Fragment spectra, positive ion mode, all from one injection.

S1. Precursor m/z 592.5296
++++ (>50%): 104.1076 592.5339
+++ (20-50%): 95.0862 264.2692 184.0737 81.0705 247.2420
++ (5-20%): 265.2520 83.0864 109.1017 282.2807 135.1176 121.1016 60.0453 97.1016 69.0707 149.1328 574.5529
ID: Best ion formula, uncertain: C37H70NO4+. This ion alone may not settle the call. (p = 0.58). RT = 14.0 min.
Fragment ions: 69.0707 C5H9+ | 81.0705 C6H9+ | 83.0864 C6H11+ | 95.0862 C7H11+ | 97.1016 C7H13+ | 109.1017 C8H13+ | 121.1016 C9H13+ | 135.1176 C10H15+ | 149.1328 C11H17+ | 184.0737 C9H12O4+• | 264.2692 C18H34N+ | 282.2807 C18H36NO+ | 592.5339 precursor

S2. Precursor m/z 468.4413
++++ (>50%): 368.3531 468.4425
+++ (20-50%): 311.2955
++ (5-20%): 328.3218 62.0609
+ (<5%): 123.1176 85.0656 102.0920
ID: Likely CCCCCCCCCCCCCCCCCC(=O)OCCN1C(C)(C)CC(O)CC1(C)C or a close isomer (C29H57NO3, [M+H]+). Class: Fatty Acyls. (p = 0.71). RT = 13.9 min.
Fragment ions: 62.0609 C2H8NO+ | 85.0656 C5H9O+ | 123.1176 C9H15+ | 311.2955 C20H39O2+ | 328.3218 C20H42NO2+ | 368.3531 C23H46NO2+ | 468.4425 precursor
Structure candidates for C29H57NO3 [M+H]+, most likely first: CCCCCCCCCCCCCCCCCC(=O)OCCN1C(C)(C)CC(O)CC1(C)C: 0.71 | other: 0.29

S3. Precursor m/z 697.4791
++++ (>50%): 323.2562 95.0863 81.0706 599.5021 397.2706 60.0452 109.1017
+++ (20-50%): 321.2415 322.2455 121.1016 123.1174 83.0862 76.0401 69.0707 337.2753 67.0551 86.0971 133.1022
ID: Small ions: 133.1022 C10H13+, 123.1174 C9H15+, 121.1016 C9H13+, 109.1017 C8H13+, 95.0863 C7H11+, 86.0971 C5H12N+, 83.0862 C6H11+, 81.0706 C6H9+, 76.0401 C2H6NO2+, 69.0707 C5H9+, 60.0452 C2H6NO+. Commonly read as 86.0971 (leucine or isoleucine immonium), though other structures fit. RT = 13.9 min

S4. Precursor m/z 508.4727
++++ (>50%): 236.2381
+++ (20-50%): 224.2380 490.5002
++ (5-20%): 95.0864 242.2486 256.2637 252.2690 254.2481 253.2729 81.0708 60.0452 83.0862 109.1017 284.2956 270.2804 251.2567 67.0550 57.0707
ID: Likely the lipid Cer 32:2;O2 (C32H61NO3, [M+H]+). (p = 0.87). RT = 14.0 min.
Fragment ions: 57.0707 C4H9+ | 60.0452 C2H6NO+ | 67.0550 C5H7+ | 81.0708 C6H9+ | 83.0862 C6H11+ | 95.0864 C7H11+ | 109.1017 C8H13+ | 224.2380 C15H30N+ | 236.2381 C16H30N+ | 242.2486 C15H32NO+ | 252.2690 C17H34N+ | 254.2481 C16H32NO+ | 256.2637 C16H34NO+ | 270.2804 C17H36NO+ | 284.2956 C18H38NO+

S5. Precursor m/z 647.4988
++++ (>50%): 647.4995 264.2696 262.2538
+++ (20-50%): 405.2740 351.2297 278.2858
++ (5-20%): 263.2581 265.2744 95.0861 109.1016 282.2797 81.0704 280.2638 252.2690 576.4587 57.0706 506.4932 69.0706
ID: Small ions: 109.1016 C8H13+, 95.0861 C7H11+, 81.0704 C6H9+, 69.0706 C5H9+, 57.0706 C4H9+. RT = 13.9 min

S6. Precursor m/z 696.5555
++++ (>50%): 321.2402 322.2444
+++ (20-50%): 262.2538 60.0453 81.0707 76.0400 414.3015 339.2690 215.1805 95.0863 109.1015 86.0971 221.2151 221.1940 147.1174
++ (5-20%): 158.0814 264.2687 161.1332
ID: Small ions: 161.1332 C12H17+, 158.0814 C7H12NO3+, 147.1174 C11H15+, 109.1015 C8H13+, 95.0863 C7H11+, 86.0971 C5H12N+, 81.0707 C6H9+, 76.0400 C2H6NO2+. RT = 13.9 min

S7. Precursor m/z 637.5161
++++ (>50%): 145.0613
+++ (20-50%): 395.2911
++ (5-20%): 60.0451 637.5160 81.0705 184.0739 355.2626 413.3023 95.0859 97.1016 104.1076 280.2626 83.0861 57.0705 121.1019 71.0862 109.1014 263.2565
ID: Candidate ion formulas, none certain: C37H69N2O6+, score 0.12. Small ions: 145.0613 C5H9N2O3+, 121.1019 C9H13+, 109.1014 C8H13+, 104.1076 C5H14NO+, 97.1016 C7H13+, 95.0859 C7H11+, 83.0861 C6H11+, 81.0705 C6H9+, 71.0862 C5H11+, 60.0451 C2H6NO+, 57.0705 C4H9+. RT = 14.0 min

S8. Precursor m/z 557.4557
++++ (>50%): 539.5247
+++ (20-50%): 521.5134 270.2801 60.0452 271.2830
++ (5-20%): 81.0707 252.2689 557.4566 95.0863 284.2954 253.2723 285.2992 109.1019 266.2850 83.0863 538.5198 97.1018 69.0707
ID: Best ion formula, uncertain: C34H62NaO4+. This ion alone may not settle the call. Much of the strong signal is not assigned to this ion. RT = 13.9 min

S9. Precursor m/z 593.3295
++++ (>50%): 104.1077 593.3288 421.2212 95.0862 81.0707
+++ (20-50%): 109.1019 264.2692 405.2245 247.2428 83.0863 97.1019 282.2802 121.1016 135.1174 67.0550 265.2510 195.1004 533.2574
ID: Small ions: 135.1174 C10H15+, 121.1016 C9H13+, 109.1019 C8H13+, 104.1077 C5H14NO+, 97.1019 C7H13+, 95.0862 C7H11+, 83.0863 C6H11+, 81.0707 C6H9+, 67.0550 C5H7+. Commonly read as 104.1077 (choline), though other structures fit. RT = 13.9 min

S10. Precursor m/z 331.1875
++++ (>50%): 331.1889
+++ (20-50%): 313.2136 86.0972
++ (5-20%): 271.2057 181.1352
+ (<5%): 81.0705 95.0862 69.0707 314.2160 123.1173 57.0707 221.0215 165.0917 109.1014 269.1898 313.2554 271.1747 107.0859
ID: Small ions: 123.1173 C9H15+, 95.0862 C7H11+, 86.0972 C5H12N+, 81.0705 C6H9+, 69.0707 C5H9+, 57.0707 C4H9+. Commonly read as 86.0972 (leucine or isoleucine immonium), though other structures fit. RT = 13.9 min

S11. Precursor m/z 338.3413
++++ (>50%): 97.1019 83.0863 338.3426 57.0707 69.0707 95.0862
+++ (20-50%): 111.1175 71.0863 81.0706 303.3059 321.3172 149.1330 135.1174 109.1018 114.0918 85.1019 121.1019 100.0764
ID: Likely formula C22H43NO ([M+H]+, ion C22H44NO+). Class: Fatty Acyls. (p = 0.96). RT = 14.0 min.
Fragment ions: 57.0707 C4H9+ | 69.0707 C5H9+ | 71.0863 C5H11+ | 81.0706 C6H9+ | 83.0863 C6H11+ | 85.1019 C6H13+ | 95.0862 C7H11+ | 97.1019 C7H13+ | 100.0764 C5H10NO+ | 109.1018 C8H13+ | 111.1175 C8H15+ | 114.0918 C6H12NO+ | 121.1019 C9H13+ | 135.1174 C10H15+ | 149.1330 C11H17+ | 303.3059 C22H39+ | 321.3172 C22H41O+ | 338.3426 precursor

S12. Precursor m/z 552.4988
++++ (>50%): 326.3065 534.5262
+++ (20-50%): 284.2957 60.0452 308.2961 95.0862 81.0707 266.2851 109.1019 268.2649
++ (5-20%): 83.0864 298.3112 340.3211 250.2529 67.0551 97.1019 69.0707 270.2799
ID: Best ion formula, uncertain: C34H66NO4+. (p = 0.84). RT = 14.0 min.
Fragment ions: 60.0452 C2H6NO+ | 67.0551 C5H7+ | 69.0707 C5H9+ | 81.0707 C6H9+ | 83.0864 C6H11+ | 95.0862 C7H11+ | 97.1019 C7H13+ | 109.1019 C8H13+ | 266.2851 C18H36N+ | 268.2649 C17H34NO+ | 270.2799 C17H36NO+ | 284.2957 C18H38NO+ | 298.3112 C19H40NO+ | 308.2961 C20H38NO+ | 326.3065 C20H40NO2+

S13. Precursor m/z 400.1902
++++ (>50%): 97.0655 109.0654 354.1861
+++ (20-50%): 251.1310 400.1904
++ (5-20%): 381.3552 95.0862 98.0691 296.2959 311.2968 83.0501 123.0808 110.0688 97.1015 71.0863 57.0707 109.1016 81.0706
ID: Candidate ion formulas, none certain: C26H26NO3+, score 0.82; C18H30N3O5S+, score 0.18. Under C26H26NO3+: main product ions: 354.1861 C25H24NO+, 123.0808 C8H11O+, 109.1016 C8H13+, 109.0654 C7H9O+, 97.1015 C7H13+, 97.0655 C6H9O+, 95.0862 C7H11+, 83.0501 C5H7O+, 81.0706 C6H9+, 71.0863 C5H11+, 57.0707 C4H9+. Mass differences fit CH2O2 to 354.1861. RT = 14.0 min

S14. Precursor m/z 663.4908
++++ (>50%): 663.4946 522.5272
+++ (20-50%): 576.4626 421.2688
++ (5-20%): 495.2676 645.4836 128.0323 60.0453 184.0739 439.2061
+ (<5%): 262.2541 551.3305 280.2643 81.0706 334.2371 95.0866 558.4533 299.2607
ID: Tentatively CCCCCCCCCCCC(=O)OC(CCCCCCCCCC)CCCCCCCC(=O)NCC(=O)NC(CO)C(=O)O or a related isomer (C36H68N2O7, [M+Na]+). Class: Carboxylic acids and derivatives. This ion alone may not settle the call. (p = 0.51). RT = 13.9 min.
Fragment ions: 60.0453 C2H6NO+ | 81.0706 C6H9+ | 95.0866 C7H11+ | 128.0323 C3H7NNaO3+ | 262.2541 C18H32N+ | 280.2643 C18H34NO+ | 334.2371 C18H33NNaO3+ | 421.2688 C21H38N2NaO5+ | 522.5272 C34H68NO2+ | 576.4626 C33H63NNaO5+ | 645.4836 C36H66N2NaO6+ | 663.4946 precursor

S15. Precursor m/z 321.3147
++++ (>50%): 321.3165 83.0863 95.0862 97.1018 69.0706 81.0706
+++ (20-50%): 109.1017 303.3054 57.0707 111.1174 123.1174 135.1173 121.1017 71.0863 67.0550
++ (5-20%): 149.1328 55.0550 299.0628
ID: Likely formula C22H42O2 ([M+H-H2O]+, ion C22H41O+). Class: Fatty Acyls. (p = 0.86). RT = 13.9 min.
Fragment ions: 55.0550 C4H7+ | 57.0707 C4H9+ | 67.0550 C5H7+ | 69.0706 C5H9+ | 71.0863 C5H11+ | 81.0706 C6H9+ | 83.0863 C6H11+ | 95.0862 C7H11+ | 97.1018 C7H13+ | 109.1017 C8H13+ | 111.1174 C8H15+ | 121.1017 C9H13+ | 123.1174 C9H15+ | 135.1173 C10H15+ | 149.1328 C11H17+ | 303.3054 C22H39+ | 321.3165 precursor

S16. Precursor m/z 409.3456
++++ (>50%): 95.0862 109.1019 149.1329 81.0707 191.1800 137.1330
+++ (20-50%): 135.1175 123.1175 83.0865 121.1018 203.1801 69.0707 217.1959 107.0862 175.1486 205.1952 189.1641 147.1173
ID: Best ion formula, uncertain: C29H45O+. (p = 0.79). RT = 13.9 min.
Fragment ions: 69.0707 C5H9+ | 81.0707 C6H9+ | 83.0865 C6H11+ | 95.0862 C7H11+ | 107.0862 C8H11+ | 109.1019 C8H13+ | 121.1018 C9H13+ | 123.1175 C9H15+ | 135.1175 C10H15+ | 137.1330 C10H17+ | 147.1173 C11H15+ | 149.1329 C11H17+ | 175.1486 C13H19+ | 189.1641 C14H21+ | 191.1800 C14H23+ | 203.1801 C15H23+ | 205.1952 C15H25+ | 217.1959 C16H25+

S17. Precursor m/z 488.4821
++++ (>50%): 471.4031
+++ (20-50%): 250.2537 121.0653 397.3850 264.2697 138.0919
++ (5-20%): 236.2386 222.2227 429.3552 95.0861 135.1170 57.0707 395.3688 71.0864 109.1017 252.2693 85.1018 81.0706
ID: Ion formula C33H62NO+; adduct and structure open. This ion alone may not settle the call. (p = 0.96). RT = 13.9 min.
Fragment ions: 57.0707 C4H9+ | 71.0864 C5H11+ | 81.0706 C6H9+ | 85.1018 C6H13+ | 95.0861 C7H11+ | 109.1017 C8H13+ | 121.0653 C8H9O+ | 135.1170 C10H15+ | 138.0919 C8H12NO+ | 222.2227 C15H28N+ | 236.2386 C16H30N+ | 250.2537 C17H32N+ | 252.2693 C17H34N+ | 264.2697 C18H34N+

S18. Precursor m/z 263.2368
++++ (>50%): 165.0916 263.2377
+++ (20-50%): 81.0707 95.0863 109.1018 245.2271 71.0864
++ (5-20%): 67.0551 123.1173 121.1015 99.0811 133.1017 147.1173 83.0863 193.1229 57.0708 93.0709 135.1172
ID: Ion formula C18H31O+; adduct and structure open. Possibly formed in the source. (p = 1.00). RT = 14.0 min.
Fragment ions: 57.0708 C4H9+ | 67.0551 C5H7+ | 71.0864 C5H11+ | 81.0707 C6H9+ | 83.0863 C6H11+ | 93.0709 C7H9+ | 95.0863 C7H11+ | 99.0811 C6H11O+ | 109.1018 C8H13+ | 121.1015 C9H13+ | 123.1173 C9H15+ | 133.1017 C10H13+ | 135.1172 C10H15+ | 147.1173 C11H15+ | 245.2271 C18H29+ | 263.2377 precursor

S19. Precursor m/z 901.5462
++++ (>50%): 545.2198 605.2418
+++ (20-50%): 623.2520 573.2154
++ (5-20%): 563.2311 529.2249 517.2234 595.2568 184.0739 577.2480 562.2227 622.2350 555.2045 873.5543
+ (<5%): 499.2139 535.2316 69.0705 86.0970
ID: Likely formula C55H72N4O7 ([M+H]+, ion C55H73N4O7+). Class: Tetrapyrroles and derivatives. (p = 0.83). RT = 14.0 min.
Fragment ions: 517.2234 C31H33O7+ | 545.2198 C33H29N4O4+ | 563.2311 C33H31N4O5+ | 573.2154 C34H29N4O5+ | 577.2480 C34H33N4O5+ | 595.2568 C34H35N4O6+ | 605.2418 C35H33N4O6+ | 623.2520 C35H35N4O7+ | 873.5543 C54H73N4O6+
Structure candidates for C55H72N4O7 [M+H]+, most likely first: C=Cc1c(C)c2cc3nc(c4c5[nH]c(cc6nc(cc1[nH]2)C(C=O)=C6CC)c(C)c5C(=O)C4(O)C(=O)OC)C(CCC(=O)OCC=C(C)CCCC(C)CCCC(C)CCCC(C)C)C3C: 0.30 | other: 0.70

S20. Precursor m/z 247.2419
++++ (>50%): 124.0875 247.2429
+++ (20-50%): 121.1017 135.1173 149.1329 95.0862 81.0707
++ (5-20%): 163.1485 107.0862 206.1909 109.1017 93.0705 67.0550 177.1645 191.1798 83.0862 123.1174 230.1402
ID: Ion formula C18H31+; adduct and structure open. (p = 1.00). RT = 13.9 min.
Fragment ions: 67.0550 C5H7+ | 81.0707 C6H9+ | 83.0862 C6H11+ | 93.0705 C7H9+ | 95.0862 C7H11+ | 107.0862 C8H11+ | 109.1017 C8H13+ | 121.1017 C9H13+ | 123.1174 C9H15+ | 135.1173 C10H15+ | 149.1329 C11H17+ | 163.1485 C12H19+ | 177.1645 C13H21+ | 191.1798 C14H23+ | 247.2429 precursor
Structure candidates, most likely first: octadeca-7,9,12-trien-6-ol, CCCCCC=CCC=CC=CC(O)CCCCC as [M+H-H2O]+: 0.16 | octadeca-9,12,15-trien-8-ol, CCC=CCC=CCC=CC(O)CCCCCCC as [M+H-H2O]+: 0.08 | octadeca-3,6,9,12-tetraene, CCC=CCC=CCC=CCC=CCCCCC as [M+H]+: 0.06 | other: 0.70

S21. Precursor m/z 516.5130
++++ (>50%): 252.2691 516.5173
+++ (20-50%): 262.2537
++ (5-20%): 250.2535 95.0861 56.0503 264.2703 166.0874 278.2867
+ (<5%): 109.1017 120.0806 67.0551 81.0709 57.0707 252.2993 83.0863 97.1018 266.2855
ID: Likely the lipid Cer 35:1;O2 (C35H69NO3, [M+H-2H2O]+). (p = 0.74). RT = 14.0 min.
Fragment ions: 56.0503 C3H6N+ | 57.0707 C4H9+ | 67.0551 C5H7+ | 81.0709 C6H9+ | 95.0861 C7H11+ | 109.1017 C8H13+ | 120.0806 C8H10N+ | 250.2535 C17H32N+ | 252.2691 C17H34N+ | 262.2537 C18H32N+ | 264.2703 C18H34N+ | 516.5173 precursor

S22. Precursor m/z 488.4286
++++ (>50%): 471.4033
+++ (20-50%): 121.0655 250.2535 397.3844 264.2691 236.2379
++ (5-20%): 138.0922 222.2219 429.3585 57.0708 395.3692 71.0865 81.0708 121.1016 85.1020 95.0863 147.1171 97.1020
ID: Mass differences fit NH3 to 471.4033. Small ions: 147.1171 C11H15+, 138.0922 C8H12NO+, 121.1016 C9H13+, 121.0655 C8H9O+, 97.1020 C7H13+, 95.0863 C7H11+, 85.1020 C6H13+, 81.0708 C6H9+. RT = 13.9 min

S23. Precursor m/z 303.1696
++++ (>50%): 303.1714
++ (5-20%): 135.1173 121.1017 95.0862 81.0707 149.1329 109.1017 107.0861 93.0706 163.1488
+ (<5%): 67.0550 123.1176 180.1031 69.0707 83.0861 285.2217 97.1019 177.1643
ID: Best ion formula, uncertain: C17H23N2O3+. The call may need more than this one scan. (p = 0.58). RT = 14.0 min.
Fragment ions: 67.0550 C5H7+ | 69.0707 C5H9+ | 81.0707 C6H9+ | 83.0861 C6H11+ | 93.0706 C7H9+ | 95.0862 C7H11+ | 97.1019 C7H13+ | 107.0861 C8H11+ | 109.1017 C8H13+ | 121.1017 C9H13+ | 123.1176 C9H15+ | 135.1173 C10H15+ | 149.1329 C11H17+ | 163.1488 C12H19+ | 177.1643 C13H21+ | 180.1031 C10H14NO2+ | 303.1714 precursor
Structure candidates for C17H22N2O3 [M+H]+, most likely first: CCC1=C(C)C(=O)NC1=Cc1[nH]c(C)c(CCC(=O)O)c1C: 0.08 | C=CC1=C(C)C(Cc2[nH]cc(CCC(=O)OC)c2C)NC1=O: 0.03 | other: 0.89

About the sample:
Source given for the study: cereal vinegar sediment (food)
MS platform: Q Exactive HF-X
Material: cereal vinegar sediment
Method: positive mode, HSS T3, Q Exactive HF-X
Extract: 80% methanol
Data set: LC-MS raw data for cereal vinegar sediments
Tags: cereal vinegar sediment, LC-MS
Accession: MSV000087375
